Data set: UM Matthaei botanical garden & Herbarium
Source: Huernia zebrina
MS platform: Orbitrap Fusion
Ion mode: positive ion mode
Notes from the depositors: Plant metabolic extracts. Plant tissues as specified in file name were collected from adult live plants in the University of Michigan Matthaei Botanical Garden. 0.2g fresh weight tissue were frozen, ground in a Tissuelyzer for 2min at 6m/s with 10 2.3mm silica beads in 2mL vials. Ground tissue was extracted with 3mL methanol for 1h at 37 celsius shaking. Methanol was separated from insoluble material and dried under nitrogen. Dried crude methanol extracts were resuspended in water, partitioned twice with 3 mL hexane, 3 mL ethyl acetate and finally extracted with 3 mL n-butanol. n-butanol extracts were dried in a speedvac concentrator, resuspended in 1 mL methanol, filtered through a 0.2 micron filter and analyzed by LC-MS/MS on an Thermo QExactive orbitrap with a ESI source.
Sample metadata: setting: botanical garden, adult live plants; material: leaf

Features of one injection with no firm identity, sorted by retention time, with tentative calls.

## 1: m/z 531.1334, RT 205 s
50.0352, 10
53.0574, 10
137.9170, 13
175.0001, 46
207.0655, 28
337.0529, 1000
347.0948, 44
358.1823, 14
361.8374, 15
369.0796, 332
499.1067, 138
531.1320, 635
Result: Ion formula probably C20H28NaO15+. Confidence 0.57.
Peak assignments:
  175.0001: C7H4NaO4+
  337.0529: C13H14NaO9+
  347.0948: C12H20NaO10+
  369.0796: C14H18NaO10+
  499.1067: C19H24NaO14+ loss of CH4O
  531.1320: precursor

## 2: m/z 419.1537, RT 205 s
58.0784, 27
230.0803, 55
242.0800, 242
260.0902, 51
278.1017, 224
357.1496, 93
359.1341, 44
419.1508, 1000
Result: Ion formula probably C16H28NaO11+. A better scan would help confirm this.

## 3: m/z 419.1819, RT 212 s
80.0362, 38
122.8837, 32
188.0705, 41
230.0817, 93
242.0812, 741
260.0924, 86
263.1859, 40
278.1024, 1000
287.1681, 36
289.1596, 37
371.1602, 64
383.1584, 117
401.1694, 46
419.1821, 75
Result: Formula: undetermined. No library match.

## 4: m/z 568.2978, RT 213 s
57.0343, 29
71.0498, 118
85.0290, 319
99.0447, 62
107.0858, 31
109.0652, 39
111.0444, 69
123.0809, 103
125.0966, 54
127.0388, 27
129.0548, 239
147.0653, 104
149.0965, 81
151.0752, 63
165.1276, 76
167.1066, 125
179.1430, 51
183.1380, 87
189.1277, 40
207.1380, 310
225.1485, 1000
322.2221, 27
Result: Likely formula C25H42O13 ([M+NH4]+, ion C25H46NO13+). Confidence 0.80.
Peak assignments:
  71.0498: C4H7O+
  85.0290: C4H5O2+
  99.0447: C5H7O2+
  111.0444: C6H7O2+
  123.0809: C8H11O+
  125.0966: C8H13O+
  129.0548: C6H9O3+
  147.0653: C6H11O4+
  149.0965: C10H13O+
  151.0752: C9H11O2+
  165.1276: C11H17O+
  167.1066: C10H15O2+
  179.1430: C12H19O+
  183.1380: C11H19O2+
  189.1277: C13H17O+
  207.1380: C13H19O2+
  225.1485: C13H21O3+

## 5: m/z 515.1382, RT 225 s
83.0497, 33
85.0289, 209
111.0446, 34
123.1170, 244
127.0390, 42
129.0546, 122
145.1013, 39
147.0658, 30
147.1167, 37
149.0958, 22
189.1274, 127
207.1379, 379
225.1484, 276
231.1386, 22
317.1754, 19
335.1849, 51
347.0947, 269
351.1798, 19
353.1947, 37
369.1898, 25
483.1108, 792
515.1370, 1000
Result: Ion formula probably C20H28NaO14+. A better scan would help confirm this. Confidence 0.80.
Peak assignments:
  83.0497: C5H7O+
  85.0289: C4H5O2+
  111.0446: C6H7O2+
  123.1170: C9H15+
  129.0546: C6H9O3+
  145.1013: C11H13+
  147.1167: C11H15+
  189.1274: C13H17O+
  207.1379: C13H19O2+
  225.1484: C13H21O3+
  347.0947: C12H20NaO10+
  483.1108: C19H24NaO13+ loss of CH4O
  515.1370: precursor

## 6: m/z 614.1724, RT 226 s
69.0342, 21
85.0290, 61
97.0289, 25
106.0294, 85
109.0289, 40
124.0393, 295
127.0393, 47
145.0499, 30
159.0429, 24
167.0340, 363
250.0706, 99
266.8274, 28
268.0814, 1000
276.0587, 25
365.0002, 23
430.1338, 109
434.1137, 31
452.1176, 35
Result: Ion formula probably C26H32NO16+. Confidence 0.76.
Peak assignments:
  85.0290: C4H5O2+
  106.0294: C6H4NO+
  124.0393: C6H6NO2+
  167.0340: C8H7O4+
  250.0706: C12H12NO5+
  268.0814: C12H14NO6+
  430.1338: C18H24NO11+

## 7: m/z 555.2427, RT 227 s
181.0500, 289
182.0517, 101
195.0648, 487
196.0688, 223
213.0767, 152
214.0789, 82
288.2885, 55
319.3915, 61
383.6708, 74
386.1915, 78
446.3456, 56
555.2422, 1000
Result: Likely formula C25H40O12 ([M+Na]+, ion C25H40NaO12+). This ion alone may not settle the call. Confidence 0.86.
Peak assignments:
  181.0500: C9H9O4+
  195.0648: C10H11O4+
  213.0767: C10H13O5+
  214.0789: C17H10+•
  555.2422: precursor

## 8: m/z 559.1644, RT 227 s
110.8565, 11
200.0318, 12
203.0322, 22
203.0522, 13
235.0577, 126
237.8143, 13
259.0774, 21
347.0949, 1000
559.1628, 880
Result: Ion formula probably C22H32NaO15+. Confidence 0.73.
Possible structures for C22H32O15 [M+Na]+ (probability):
  Leptosperin, COC(=O)c1cc(OC)c(OC2OC(COC3OC(CO)C(O)C(O)C3O)C(O)C(O)C2O)c(OC)c1: 0.11
  something else: 0.89
Peak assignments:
  235.0577: C10H12NaO5+
  347.0949: C12H20NaO10+
  559.1628: precursor

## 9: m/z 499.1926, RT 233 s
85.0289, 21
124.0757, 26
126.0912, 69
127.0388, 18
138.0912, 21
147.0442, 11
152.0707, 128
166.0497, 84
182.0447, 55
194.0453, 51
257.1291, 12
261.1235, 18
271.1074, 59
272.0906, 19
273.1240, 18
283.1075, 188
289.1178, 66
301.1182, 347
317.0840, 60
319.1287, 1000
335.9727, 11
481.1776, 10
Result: Likely formula C22H30N2O11 ([M+H]+, ion C22H31N2O11+). Confidence 0.86.
Peak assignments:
  126.0912: C7H12NO+
  152.0707: C8H10NO2+
  166.0497: C8H8NO3+
  182.0447: C8H8NO4+
  194.0453: C9H8NO4+
  271.1074: C15H15N2O3+
  289.1178: C15H17N2O4+
  301.1182: C16H17N2O4+
  317.0840: C8H17N2O11+
  319.1287: C16H19N2O5+

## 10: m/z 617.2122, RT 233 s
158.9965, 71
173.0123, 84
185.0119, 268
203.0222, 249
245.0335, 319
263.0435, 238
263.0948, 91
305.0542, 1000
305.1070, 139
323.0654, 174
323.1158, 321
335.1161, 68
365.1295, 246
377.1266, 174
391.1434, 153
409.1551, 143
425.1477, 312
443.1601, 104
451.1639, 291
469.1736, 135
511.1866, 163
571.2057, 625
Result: Precursor loses CH2O2 to 571.2057. Ranked ion formulas (unconfirmed): C25H37N4O12S+ 0.14. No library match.

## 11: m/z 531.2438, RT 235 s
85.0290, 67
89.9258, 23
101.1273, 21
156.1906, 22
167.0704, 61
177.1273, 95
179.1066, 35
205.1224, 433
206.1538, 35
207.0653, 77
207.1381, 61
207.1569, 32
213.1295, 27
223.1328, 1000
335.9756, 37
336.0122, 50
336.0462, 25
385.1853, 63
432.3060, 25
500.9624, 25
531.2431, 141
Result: Ion formula probably C25H39O12+. Confidence 0.83.
Peak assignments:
  85.0290: C4H5O2+
  167.0704: C9H11O3+
  177.1273: C12H17O+
  205.1224: C13H17O2+
  207.0653: C11H11O4+
  207.1381: C13H19O2+
  223.1328: C13H19O3+
  385.1853: C19H29O8+
  531.2431: precursor

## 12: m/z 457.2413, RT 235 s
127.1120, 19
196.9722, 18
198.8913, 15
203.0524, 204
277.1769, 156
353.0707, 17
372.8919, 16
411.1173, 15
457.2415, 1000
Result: Ion formula probably C21H38NaO9+. Confidence 0.73.
Peak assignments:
  127.1120: C8H15O+
  203.0524: C6H12NaO6+
  277.1769: C15H26NaO3+
  457.2415: precursor

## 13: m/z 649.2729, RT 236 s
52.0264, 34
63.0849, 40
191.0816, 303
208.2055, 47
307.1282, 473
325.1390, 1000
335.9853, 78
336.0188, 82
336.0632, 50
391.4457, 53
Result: Ion formula probably C33H42N2NaO10+. This ion alone may not settle the call. Confidence 0.77.
Peak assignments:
  191.0816: C10H11N2O2+
  208.2055: C14H26N+

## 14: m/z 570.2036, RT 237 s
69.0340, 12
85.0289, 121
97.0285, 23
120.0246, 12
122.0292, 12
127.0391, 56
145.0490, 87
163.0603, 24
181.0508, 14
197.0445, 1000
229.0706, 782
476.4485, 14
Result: Ion formula probably C22H36NO16+. Confidence 0.83.
Peak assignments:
  85.0289: C4H5O2+
  197.0445: C9H9O5+
  229.0706: C10H13O6+

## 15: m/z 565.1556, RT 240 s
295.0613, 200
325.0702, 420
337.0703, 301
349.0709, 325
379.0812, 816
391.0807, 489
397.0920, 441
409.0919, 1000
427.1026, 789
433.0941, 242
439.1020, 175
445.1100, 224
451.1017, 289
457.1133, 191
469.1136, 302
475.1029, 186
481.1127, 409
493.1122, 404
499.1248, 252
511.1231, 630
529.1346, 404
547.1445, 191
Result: The ion is C26H29O14+. Confidence 1.00.
Peak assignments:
  295.0613: C17H11O5+
  325.0702: C18H13O6+
  337.0703: C19H13O6+
  397.0920: C21H17O8+
  427.1026: C22H19O9+
  433.0941: C24H17O8+
  439.1020: C23H19O9+
  451.1017: C24H19O9+
  457.1133: C23H21O10+
  469.1136: C24H21O10+ loss of C2H8O4
  475.1029: C26H19O9+ loss of H10O5
  481.1127: C25H21O10+ loss of CH8O4
  493.1122: C26H21O10+ loss of H8O4
  499.1248: C25H23O11+ loss of CH6O3
  511.1231: C26H23O11+ loss of 3 H2O
  529.1346: C26H25O12+ loss of 2 H2O
  547.1445: C26H27O13+ loss of H2O

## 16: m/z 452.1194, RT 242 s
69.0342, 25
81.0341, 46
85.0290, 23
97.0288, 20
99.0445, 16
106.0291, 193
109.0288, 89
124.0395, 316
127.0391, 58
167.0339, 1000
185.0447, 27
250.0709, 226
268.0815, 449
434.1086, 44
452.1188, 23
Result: Ion formula probably C20H22NO11+. Confidence 0.51.
Peak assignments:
  81.0341: C5H5O+
  106.0291: C6H4NO+
  109.0288: C6H5O2+
  124.0395: C6H6NO2+
  167.0339: C8H7O4+
  250.0709: C12H12NO5+
  268.0815: C12H14NO6+
  434.1086: C20H20NO10+ loss of H2O
  452.1188: precursor

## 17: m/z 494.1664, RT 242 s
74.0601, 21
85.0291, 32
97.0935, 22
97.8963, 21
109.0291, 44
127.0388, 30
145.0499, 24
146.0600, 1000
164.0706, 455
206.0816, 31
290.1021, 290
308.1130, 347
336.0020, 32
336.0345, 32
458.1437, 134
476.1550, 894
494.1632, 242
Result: Likely formula C23H27NO11 ([M+H]+, ion C23H28NO11+). Confidence 0.84.
Peak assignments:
  109.0291: C6H5O2+
  146.0600: C9H8NO+
  164.0706: C9H10NO2+
  290.1021: C15H16NO5+
  308.1130: C15H18NO6+
  458.1437: C23H24NO9+ loss of 2 H2O
  476.1550: C23H26NO10+ loss of H2O
  494.1632: precursor

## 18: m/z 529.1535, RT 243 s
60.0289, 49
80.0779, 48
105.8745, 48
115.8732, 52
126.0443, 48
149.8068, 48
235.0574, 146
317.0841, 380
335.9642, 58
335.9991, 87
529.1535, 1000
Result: Ion formula probably C21H30NaO14+. Confidence 0.88.
Possible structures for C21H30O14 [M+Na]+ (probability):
  COC(=O)c1cc(OC)c(OC2OC(CO)C(O)C(O)C2OC2OCC(O)(CO)C2O)c(OC)c1: 0.11
  something else: 0.89
Peak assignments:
  235.0574: C10H12NaO5+
  317.0841: C11H18NaO9+
  529.1535: precursor

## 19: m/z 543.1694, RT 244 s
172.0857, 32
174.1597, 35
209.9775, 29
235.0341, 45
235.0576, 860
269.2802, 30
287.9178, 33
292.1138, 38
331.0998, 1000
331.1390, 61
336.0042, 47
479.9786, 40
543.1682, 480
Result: Ion formula probably C22H32NaO14+. Confidence 0.87.
Peak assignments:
  235.0576: C10H12NaO5+
  331.0998: C12H20NaO9+
  331.1390: C15H23O8+
  543.1682: precursor

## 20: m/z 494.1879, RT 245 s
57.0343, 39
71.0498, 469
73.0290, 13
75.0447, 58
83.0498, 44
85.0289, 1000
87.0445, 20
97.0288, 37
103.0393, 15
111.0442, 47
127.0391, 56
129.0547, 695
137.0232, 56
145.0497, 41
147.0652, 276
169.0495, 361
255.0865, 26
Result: Tentatively COc1cc(C(=O)O)ccc1OC1OC(CO)C(O)C(O)C1OC1OC(C)C(O)C(O)C1O or a related isomer (C20H28O13, [M+NH4]+). Confidence 0.52.
Peak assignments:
  71.0498: C4H7O+
  75.0447: C3H7O2+
  83.0498: C5H7O+
  85.0289: C4H5O2+
  111.0442: C6H7O2+
  129.0547: C6H9O3+
  137.0232: C7H5O3+
  147.0652: C6H11O4+
  169.0495: C8H9O4+

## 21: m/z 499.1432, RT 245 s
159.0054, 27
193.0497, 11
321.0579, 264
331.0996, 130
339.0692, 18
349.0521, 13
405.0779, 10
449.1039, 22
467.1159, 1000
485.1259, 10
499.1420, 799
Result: Ion formula probably C20H28NaO13+. A better scan would help confirm this. Confidence 0.69.
Peak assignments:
  321.0579: C13H14NaO8+
  331.0996: C12H20NaO9+
  467.1159: C19H24NaO12+ loss of CH4O
  499.1420: precursor

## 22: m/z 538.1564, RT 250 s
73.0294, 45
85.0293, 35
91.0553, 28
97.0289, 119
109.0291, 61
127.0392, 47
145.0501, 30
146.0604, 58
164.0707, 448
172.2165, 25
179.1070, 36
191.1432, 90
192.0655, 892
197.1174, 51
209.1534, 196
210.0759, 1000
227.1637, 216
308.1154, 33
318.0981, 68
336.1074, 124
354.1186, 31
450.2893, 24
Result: Ranked ion formulas (unconfirmed): C24H28NO13+ 0.88. The first would be C24H24O13 as [M+NH4]+. Under C24H28NO13+: fragment formulas: 336.1074 C16H18NO7+, 318.0981 C16H16NO6+, 210.0759 C10H12NO4+, 209.1534 C13H21O2+, 197.1174 C11H17O3+, 192.0655 C10H10NO3+, 191.1432 C13H19O+, 164.0707 C9H10NO2+, 109.0291 C6H5O2+, 97.0289 C5H5O2+, 73.0294 C3H5O2+. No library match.
